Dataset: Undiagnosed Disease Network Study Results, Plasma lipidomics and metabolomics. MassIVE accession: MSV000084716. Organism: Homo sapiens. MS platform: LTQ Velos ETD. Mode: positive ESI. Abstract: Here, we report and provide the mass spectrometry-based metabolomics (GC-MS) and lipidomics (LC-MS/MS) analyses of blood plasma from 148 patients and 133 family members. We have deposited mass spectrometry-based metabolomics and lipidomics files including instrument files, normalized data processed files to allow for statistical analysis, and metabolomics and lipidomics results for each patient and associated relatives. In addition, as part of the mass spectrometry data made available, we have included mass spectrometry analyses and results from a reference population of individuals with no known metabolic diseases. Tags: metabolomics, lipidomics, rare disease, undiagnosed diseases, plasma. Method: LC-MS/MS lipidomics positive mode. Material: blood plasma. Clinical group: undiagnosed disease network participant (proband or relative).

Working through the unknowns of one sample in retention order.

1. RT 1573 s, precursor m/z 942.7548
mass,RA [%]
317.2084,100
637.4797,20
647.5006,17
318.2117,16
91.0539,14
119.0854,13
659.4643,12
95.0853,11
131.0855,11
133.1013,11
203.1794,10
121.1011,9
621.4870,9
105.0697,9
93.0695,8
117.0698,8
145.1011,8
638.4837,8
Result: The ion is C61H100NO6+.

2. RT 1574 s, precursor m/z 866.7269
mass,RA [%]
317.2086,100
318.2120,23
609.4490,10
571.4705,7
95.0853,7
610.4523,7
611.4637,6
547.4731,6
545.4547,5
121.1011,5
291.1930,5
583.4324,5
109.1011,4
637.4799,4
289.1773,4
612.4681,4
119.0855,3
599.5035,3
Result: Low-mass fragments fit 121.1011 C9H13+, 95.0853 C7H11+.

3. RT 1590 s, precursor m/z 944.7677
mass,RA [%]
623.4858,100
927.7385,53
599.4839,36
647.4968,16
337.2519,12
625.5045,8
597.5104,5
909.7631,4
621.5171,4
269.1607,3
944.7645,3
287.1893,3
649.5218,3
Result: The ion is C61H102NO6+.

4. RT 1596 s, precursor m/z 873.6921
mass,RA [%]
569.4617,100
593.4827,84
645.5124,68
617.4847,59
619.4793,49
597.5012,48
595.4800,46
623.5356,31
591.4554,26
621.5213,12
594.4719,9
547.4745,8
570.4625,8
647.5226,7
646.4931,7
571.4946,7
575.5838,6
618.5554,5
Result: Best ion formula, uncertain: C55H94NaO6+. A better scan would help confirm this.

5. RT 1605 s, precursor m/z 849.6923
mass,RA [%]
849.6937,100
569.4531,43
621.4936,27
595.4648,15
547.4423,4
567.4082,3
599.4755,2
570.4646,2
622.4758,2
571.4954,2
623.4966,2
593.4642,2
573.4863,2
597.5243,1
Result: Best ion formula, uncertain: C53H94NaO6+. Another ion of the same compound would help confirm this.

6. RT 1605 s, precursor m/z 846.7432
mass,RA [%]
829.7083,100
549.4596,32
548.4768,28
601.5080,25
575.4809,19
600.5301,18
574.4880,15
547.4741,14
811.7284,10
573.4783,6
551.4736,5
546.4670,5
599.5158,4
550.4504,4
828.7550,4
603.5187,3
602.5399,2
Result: Best ion formula, uncertain: C53H98NO6+. What was isolated is the M+2 isotope of that ion.

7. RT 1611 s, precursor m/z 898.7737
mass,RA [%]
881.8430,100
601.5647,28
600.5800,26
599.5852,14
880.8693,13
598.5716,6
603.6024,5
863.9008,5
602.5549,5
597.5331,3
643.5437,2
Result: The ion is C57H102NO6+. What was isolated is the M+2 isotope of that ion.

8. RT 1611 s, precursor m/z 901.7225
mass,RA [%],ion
901.7249,100,C57H98NaO6+ precursor
621.4848,29,C39H66NaO4+
599.5037,20,C39H67O4+
622.4888,4,
619.4702,4,
623.5007,4,
597.4877,2,C39H65O4+
600.5071,2,
601.5186,2,C39H69O4+
263.2368,2,C18H31O+
303.2295,2,C18H32NaO2+
95.0853,2,C7H11+
644.4737,1,
109.1010,1,
121.1012,1,
123.1167,1,
135.1171,1,
620.4700,1,
Result: Best ion formula, uncertain: C57H98NaO6+.

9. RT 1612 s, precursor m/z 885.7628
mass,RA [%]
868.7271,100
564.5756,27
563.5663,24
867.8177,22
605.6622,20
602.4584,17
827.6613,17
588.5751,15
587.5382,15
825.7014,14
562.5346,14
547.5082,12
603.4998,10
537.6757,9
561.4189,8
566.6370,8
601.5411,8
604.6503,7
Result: Best ion formula, uncertain: C55H101N2O6+. Another ion of the same compound would help confirm this.

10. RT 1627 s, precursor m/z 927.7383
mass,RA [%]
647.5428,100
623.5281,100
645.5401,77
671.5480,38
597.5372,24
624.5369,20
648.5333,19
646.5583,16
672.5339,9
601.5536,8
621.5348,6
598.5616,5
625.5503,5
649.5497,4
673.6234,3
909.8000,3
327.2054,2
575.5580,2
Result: The ion is C59H100NaO6+. A better scan would help confirm this.

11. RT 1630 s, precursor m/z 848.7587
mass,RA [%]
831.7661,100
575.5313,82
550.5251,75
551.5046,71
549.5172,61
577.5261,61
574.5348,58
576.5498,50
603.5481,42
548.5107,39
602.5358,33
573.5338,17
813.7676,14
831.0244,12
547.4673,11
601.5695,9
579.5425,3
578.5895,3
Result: Best ion formula, uncertain: C53H100NO6+. What was isolated is the M+2 isotope of that ion.

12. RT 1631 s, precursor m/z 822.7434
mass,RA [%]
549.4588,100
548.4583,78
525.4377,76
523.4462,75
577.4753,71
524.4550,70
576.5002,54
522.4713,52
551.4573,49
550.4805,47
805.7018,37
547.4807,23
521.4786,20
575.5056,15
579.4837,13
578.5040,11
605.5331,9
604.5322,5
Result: Best ion formula, uncertain: C51H98NO6+. What was isolated is the M+2 isotope of that ion.

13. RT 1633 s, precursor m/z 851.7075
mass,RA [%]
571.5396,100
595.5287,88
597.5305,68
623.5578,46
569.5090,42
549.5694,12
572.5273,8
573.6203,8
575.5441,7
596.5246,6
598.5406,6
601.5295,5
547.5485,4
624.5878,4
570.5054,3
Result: Best ion formula, uncertain: C53H96NaO6+. A better scan would help confirm this.

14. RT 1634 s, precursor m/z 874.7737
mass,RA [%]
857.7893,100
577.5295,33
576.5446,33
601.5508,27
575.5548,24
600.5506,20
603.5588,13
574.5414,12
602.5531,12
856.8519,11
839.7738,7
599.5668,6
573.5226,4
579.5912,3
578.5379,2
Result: Best ion formula, uncertain: C55H102NO6+. What was isolated is the M+2 isotope of that ion.

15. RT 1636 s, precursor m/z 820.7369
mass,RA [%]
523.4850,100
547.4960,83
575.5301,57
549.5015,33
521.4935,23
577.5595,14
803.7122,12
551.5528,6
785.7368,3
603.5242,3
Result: Best ion formula, uncertain: C51H98NO6+.

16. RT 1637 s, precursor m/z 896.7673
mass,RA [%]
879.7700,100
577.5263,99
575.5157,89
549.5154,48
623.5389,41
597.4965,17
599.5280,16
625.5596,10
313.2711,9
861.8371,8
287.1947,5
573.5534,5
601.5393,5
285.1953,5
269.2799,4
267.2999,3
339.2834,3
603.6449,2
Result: The ion is C57H102NO6+.

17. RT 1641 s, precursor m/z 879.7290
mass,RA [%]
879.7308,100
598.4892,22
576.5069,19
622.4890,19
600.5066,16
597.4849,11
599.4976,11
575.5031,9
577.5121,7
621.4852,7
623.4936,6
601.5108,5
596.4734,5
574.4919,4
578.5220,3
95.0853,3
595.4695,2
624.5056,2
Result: Low-mass fragments fit 95.0853 C7H11+.

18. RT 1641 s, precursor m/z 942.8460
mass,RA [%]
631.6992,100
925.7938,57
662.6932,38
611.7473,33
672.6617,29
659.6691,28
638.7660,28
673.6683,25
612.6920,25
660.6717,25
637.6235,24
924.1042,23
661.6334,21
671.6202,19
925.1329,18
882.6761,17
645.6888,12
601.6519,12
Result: The ion is C60H112NO6+.

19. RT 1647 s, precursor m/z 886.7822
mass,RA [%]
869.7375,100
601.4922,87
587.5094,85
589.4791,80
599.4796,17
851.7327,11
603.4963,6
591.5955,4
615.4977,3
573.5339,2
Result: Best ion formula, uncertain: C56H104NO6+. Some main peaks are unassigned, so the spectrum may be mixed.

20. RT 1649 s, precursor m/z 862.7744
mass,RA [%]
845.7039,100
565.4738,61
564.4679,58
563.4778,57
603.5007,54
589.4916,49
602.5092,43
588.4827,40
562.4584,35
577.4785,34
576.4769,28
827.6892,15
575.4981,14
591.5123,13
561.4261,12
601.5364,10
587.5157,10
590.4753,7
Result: Best ion formula, uncertain: C54H102NO6+. What was isolated is the M+2 isotope of that ion.

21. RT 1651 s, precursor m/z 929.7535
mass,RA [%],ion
647.5223,100,
673.5466,53,
625.5419,43,C38H73O6+
599.5204,21,C43H67O+
649.5311,19,
648.5157,17,
623.5440,15,
597.5034,12,
674.5309,9,
626.5515,6,
651.5690,4,
600.5110,4,
603.5598,4,
650.5153,3,
624.7114,3,
911.7901,3,
577.5423,2,
598.5504,2,
Result: Likely formula C59H102O6 ([M+Na]+, ion C59H102NaO6+). Likely class: Glycerolipids. A better scan would help confirm this. (p = 0.90)

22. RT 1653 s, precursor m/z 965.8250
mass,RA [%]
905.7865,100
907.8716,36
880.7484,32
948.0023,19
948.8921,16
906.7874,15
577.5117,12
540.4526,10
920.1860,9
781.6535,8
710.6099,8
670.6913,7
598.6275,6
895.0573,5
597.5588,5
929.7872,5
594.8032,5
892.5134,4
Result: Best ion formula, uncertain: C61H109N2O6+. Another ion of the same compound would help confirm this.

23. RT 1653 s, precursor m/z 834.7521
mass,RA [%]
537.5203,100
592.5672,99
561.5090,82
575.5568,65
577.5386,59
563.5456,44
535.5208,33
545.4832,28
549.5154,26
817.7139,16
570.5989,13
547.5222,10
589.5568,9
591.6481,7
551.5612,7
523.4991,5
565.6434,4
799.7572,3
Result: Best ion formula, uncertain: C52H100NO6+.

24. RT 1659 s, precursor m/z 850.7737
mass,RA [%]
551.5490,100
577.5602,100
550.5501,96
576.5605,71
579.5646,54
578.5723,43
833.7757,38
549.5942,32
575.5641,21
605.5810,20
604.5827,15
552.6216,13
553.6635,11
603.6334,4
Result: Best ion formula, uncertain: C53H102NO6+. What was isolated is the M+2 isotope of that ion.

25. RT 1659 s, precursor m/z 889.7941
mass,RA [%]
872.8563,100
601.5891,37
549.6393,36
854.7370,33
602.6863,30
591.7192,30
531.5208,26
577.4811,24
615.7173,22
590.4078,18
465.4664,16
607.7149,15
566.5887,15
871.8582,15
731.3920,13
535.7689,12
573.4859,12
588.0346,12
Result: Best ion formula, uncertain: C55H105N2O6+. Another ion of the same compound would help confirm this.
